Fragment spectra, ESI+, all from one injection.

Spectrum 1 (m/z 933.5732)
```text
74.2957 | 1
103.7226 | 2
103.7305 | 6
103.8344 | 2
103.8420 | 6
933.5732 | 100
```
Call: Ion formula probably C46H86NaO17+. This ion alone may not settle the call. RT 8.4 min.

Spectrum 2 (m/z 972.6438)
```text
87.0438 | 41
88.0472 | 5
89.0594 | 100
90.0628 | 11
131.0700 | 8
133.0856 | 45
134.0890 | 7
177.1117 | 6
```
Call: Ion formula probably C48H94NO18+. (p = 0.51). RT 8.4 min.
Annotated peaks: 87.0438 C4H7O2+ | 89.0594 C4H9O2+ | 131.0700 C6H11O3+ | 133.0856 C6H13O3+ | 177.1117 C8H17O4+

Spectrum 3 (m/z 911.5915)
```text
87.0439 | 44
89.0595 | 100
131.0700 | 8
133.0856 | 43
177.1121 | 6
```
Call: Ion formula probably C46H87O17+. (p = 0.77). RT 8.4 min.
Annotated peaks: 87.0439 C4H7O2+ | 89.0595 C4H9O2+ | 131.0700 C6H11O3+ | 133.0856 C6H13O3+ | 177.1121 C8H17O4+

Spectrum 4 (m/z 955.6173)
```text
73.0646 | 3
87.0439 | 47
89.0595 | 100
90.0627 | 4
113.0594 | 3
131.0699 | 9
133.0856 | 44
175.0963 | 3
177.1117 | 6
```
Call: [M+H]+ of C48H90O18; a weak lead is CC(C)(C)CC(C)(C)c1ccc(OCCOCCOCCOCCOCCOCCOCCOCCOCCOCCOCCOCCOCCOCCOCCOCCOCCO)cc1 or something close to it. (p = 0.50). RT 8.4 min.
Annotated peaks: 87.0439 C4H7O2+ | 89.0595 C4H9O2+ | 131.0699 C6H11O3+ | 133.0856 C6H13O3+ | 177.1117 C8H17O4+
Chance of each structure for C48H90O18 [M+H]+: CC(C)(C)CC(C)(C)c1ccc(OCCOCCOCCOCCOCCOCCOCCOCCOCCOCCOCCOCCOCCOCCOCCOCCOCCO)cc1, p=36% | CCCCCCCCc1ccc(OCCOCCOCCOCCOCCOCCOCCOCCOCCOCCOCCOCCOCCOCCOCCOCCOCCO)cc1, p=6% | other, p=58%

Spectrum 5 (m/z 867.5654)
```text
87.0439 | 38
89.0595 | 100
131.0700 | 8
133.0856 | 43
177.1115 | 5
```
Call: Ion formula probably C44H83O16+. (p = 0.68). RT 8.4 min.
Annotated peaks: 87.0439 C4H7O2+ | 89.0595 C4H9O2+ | 131.0700 C6H11O3+ | 133.0856 C6H13O3+ | 177.1115 C8H17O4+
Chance of each structure for C44H82O16 [M+H]+: CC(C)(C)CC(C)(C)c1ccc(OCCOCCOCCOCCOCCOCCOCCOCCOCCOCCOCCOCCOCCOCCOCCO)cc1, p=41% | CCCCCCCCc1ccc(OCCOCCOCCOCCOCCOCCOCCOCCOCCOCCOCCOCCOCCOCCOCCO)cc1, p=13% | other, p=46%

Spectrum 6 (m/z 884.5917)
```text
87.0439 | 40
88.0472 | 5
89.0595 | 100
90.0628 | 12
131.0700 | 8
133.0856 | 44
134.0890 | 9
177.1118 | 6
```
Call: Ion formula probably C44H86NO16+. (p = 0.55). RT 8.4 min.
Annotated peaks: 87.0439 C4H7O2+ | 89.0595 C4H9O2+ | 131.0700 C6H11O3+ | 133.0856 C6H13O3+ | 177.1118 C8H17O4+
Chance of each structure for C44H82O16 [M+NH4]+: CC(C)(C)CC(C)(C)c1ccc(OCCOCCOCCOCCOCCOCCOCCOCCOCCOCCOCCOCCOCCOCCOCCO)cc1, p=43% | other, p=57%

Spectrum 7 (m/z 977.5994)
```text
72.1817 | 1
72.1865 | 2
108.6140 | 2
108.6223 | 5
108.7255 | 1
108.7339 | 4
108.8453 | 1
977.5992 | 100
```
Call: Ion formula probably C48H90NaO18+. This ion alone may not settle the call. RT 8.3 min.

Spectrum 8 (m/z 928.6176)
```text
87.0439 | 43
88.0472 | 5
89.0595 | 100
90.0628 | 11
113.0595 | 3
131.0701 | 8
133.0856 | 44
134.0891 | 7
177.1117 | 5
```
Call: Ion C46H90NO17+, likely [M+NH4]+ of C46H86O17; structure open. (p = 0.71). RT 8.4 min.
Annotated peaks: 87.0439 C4H7O2+ | 89.0595 C4H9O2+ | 131.0701 C6H11O3+ | 133.0856 C6H13O3+ | 177.1117 C8H17O4+
Chance of each structure for C46H86O17 [M+NH4]+: CC(C)(C)CC(C)(C)c1ccc(OCCOCCOCCOCCOCCOCCOCCOCCOCCOCCOCCOCCOCCOCCOCCOCCO)cc1, p=41% | CCCCCCCCc1ccc(OCCOCCOCCOCCOCCOCCOCCOCCOCCOCCOCCOCCOCCOCCOCCOCCO)cc1, p=6% | other, p=53%

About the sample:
Organism: Staphylococcus aureus
Mass spectrometer: Q Exactive Plus
Extract: trypsin digest in MeOH/H2O 1:1
Material: purified lipoprotein Lpl1 tryptic digest
Strain: SA113
Dataset: Staphylococcus aureus lipopeptides
MassIVE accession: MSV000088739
